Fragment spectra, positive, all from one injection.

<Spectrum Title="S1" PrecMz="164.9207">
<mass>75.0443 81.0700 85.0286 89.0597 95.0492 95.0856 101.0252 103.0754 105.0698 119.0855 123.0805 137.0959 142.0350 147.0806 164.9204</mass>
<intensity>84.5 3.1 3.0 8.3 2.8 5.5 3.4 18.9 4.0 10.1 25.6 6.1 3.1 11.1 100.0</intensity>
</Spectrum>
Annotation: Unassigned. Retention time: 0.7 min.

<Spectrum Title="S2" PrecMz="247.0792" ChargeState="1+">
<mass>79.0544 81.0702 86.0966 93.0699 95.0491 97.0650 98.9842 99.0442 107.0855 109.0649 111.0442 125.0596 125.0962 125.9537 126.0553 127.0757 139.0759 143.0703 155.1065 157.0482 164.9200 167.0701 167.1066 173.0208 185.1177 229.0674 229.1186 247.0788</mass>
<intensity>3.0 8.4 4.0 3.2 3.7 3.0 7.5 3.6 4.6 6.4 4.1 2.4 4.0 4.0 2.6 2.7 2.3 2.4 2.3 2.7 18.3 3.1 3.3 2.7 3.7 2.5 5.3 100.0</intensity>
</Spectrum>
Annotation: Precursor loses H2O to 229.0674. Small ions: 126.0553 C6H8NO2+, 125.0596 C7H9O2+, 111.0442 C6H7O2+, 109.0649 C7H9O+, 107.0855 C8H11+, 97.0650 C6H9O+, 95.0491 C6H7O+, 93.0699 C7H9+, 81.0702 C6H9+, 79.0544 C6H7+. Retention time: 0.7 min.

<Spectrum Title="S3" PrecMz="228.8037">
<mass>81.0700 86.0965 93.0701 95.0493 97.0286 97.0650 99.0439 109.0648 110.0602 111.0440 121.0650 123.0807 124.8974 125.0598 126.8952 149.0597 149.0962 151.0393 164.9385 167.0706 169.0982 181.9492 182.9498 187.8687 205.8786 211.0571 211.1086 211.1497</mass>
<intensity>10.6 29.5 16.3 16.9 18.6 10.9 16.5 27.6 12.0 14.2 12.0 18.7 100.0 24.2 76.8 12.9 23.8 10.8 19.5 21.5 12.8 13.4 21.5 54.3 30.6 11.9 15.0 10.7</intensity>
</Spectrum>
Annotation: Likely inorganic or metal-containing ion. A better scan would help confirm this. Retention time: 0.7 min.

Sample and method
Source given for the study: environmental samples
MS platform: Q Exactive
Study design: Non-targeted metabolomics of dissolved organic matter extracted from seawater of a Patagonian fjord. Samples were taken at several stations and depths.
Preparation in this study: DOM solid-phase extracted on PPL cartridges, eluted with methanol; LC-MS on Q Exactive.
Setting: water depth 12 m
Extract: PPL solid-phase extraction, methanol
Material: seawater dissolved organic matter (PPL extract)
Data set: DOM - Patagonia Fjord
